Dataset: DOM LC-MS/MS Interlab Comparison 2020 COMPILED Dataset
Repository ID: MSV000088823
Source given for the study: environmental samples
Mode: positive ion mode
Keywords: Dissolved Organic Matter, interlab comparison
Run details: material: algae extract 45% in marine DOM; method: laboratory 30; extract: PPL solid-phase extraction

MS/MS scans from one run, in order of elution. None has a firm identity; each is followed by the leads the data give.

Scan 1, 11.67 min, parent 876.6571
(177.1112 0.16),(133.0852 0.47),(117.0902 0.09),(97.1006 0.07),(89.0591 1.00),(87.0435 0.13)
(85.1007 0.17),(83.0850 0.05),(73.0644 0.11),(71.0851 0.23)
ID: Tentatively CCCCCCCCCCCCCCCCOCCOCCOCCOCCOCCOCCOCCOCCOCCOCCOCCOCCOCCOCCO or a related isomer (C44H90O15, [M+NH4]+). Class: Organooxygen compounds.
Possible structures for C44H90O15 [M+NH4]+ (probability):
- CCCCCCCCCCCCCCCCOCCOCCOCCOCCOCCOCCOCCOCCOCCOCCOCCOCCOCCOCCO, p=0.43
- other, p=0.57
Peak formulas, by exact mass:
- 71.0851 C5H11+
- 73.0644 C4H9O+
- 83.0850 C6H11+
- 85.1007 C6H13+
- 87.0435 C4H7O2+
- 89.0591 C4H9O2+
- 97.1006 C7H13+
- 117.0902 C6H13O2+
- 133.0852 C6H13O3+
- 177.1112 C8H17O4+

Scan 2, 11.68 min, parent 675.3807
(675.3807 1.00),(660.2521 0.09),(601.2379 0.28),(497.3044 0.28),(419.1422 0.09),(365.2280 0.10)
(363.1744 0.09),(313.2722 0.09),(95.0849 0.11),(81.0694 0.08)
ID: Fragments with one fitting formula: 95.0849 C7H11+, 81.0694 C6H9+.

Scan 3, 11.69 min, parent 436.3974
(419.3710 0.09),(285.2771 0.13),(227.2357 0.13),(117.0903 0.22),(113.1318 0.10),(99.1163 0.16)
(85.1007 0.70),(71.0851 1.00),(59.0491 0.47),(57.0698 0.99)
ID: Tentatively CCCCCCCCCCCCOCC(C)OCC(C)OCC(C)OCC(C)O or a related isomer (C24H50O5, [M+NH4]+). Class: Organooxygen compounds.
Possible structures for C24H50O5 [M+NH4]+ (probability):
- CCCCCCCCCCCCOCC(C)OCC(C)OCC(C)OCC(C)O, p=0.44
- 2-[2-[2-(2-dodecoxypropoxy)propoxy]propoxy]propan-1-ol, CCCCCCCCCCCCOC(C)COC(C)COC(C)COC(C)CO, p=0.21
- other, p=0.35
Peak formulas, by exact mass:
- 57.0698 C4H9+
- 59.0491 C3H7O+
- 71.0851 C5H11+
- 85.1007 C6H13+
- 99.1163 C7H15+
- 113.1318 C8H17+
- 117.0903 C6H13O2+
- 227.2357 C15H31O+
- 419.3710 C24H51O5+ (NH3 lost)

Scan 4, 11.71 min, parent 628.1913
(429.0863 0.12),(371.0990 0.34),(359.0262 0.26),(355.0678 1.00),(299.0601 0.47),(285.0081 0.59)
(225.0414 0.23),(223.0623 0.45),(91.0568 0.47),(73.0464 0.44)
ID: Reads as siloxane background ion.

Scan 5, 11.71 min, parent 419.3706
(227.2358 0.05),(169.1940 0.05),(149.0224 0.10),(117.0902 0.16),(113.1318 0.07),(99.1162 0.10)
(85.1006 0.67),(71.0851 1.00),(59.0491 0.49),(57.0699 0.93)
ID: Tentatively CCCCCCCCCCCCOCC(C)OCC(C)OCC(C)OCC(C)O or a related isomer (C24H50O5, [M+H]+).
Possible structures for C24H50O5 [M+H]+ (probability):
- CCCCCCCCCCCCOCC(C)OCC(C)OCC(C)OCC(C)O, p=0.36
- 2-[2-[2-(2-dodecoxypropoxy)propoxy]propoxy]propan-1-ol, CCCCCCCCCCCCOC(C)COC(C)COC(C)COC(C)CO, p=0.20
- other, p=0.44
Peak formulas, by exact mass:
- 57.0699 C4H9+
- 59.0491 C3H7O+
- 71.0851 C5H11+
- 85.1006 C6H13+
- 99.1162 C7H15+
- 113.1318 C8H17+
- 117.0902 C6H13O2+
- 169.1940 C12H25+
- 227.2358 C15H31O+

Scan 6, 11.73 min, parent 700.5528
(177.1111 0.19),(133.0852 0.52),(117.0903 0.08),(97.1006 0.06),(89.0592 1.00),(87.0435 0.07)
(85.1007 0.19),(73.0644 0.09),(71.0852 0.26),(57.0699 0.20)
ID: Tentatively CCCCCCCCCCCCCCCCOCCOCCOCCOCCOCCOCCOCCOCCOCCOCCO or a related isomer (C36H74O11, [M+NH4]+). Class: Organooxygen compounds.
Possible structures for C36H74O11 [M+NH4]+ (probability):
- CCCCCCCCCCCCCCCCOCCOCCOCCOCCOCCOCCOCCOCCOCCOCCO, p=0.40
- other, p=0.60
Peak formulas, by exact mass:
- 57.0699 C4H9+
- 71.0852 C5H11+
- 73.0644 C4H9O+
- 85.1007 C6H13+
- 87.0435 C4H7O2+
- 89.0592 C4H9O2+
- 97.1006 C7H13+
- 117.0903 C6H13O2+
- 133.0852 C6H13O3+
- 177.1111 C8H17O4+

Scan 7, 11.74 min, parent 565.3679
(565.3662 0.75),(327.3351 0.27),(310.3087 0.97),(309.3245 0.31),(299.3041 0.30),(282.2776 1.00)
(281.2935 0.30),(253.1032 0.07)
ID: Ion formula C30H54NaO8+; adduct and structure open. Another ion of the same compound would help confirm this. Some main peaks are unassigned, so the spectrum may be mixed.

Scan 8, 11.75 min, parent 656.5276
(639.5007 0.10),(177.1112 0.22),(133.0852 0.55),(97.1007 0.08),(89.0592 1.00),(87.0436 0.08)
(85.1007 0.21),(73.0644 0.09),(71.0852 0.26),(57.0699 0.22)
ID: Tentatively CCCCCCCCCCCCCCCCOCCOCCOCCOCCOCCOCCOCCOCCOCCO or a related isomer (C34H70O10, [M+NH4]+). Class: Organooxygen compounds.
Possible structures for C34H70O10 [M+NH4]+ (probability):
- CCCCCCCCCCCCCCCCOCCOCCOCCOCCOCCOCCOCCOCCOCCO, p=0.70
- other, p=0.30
Peak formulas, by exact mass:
- 57.0699 C4H9+
- 71.0852 C5H11+
- 73.0644 C4H9O+
- 85.1007 C6H13+
- 87.0436 C4H7O2+
- 97.1007 C7H13+
- 639.5007 C34H71O10+ (NH3 lost)
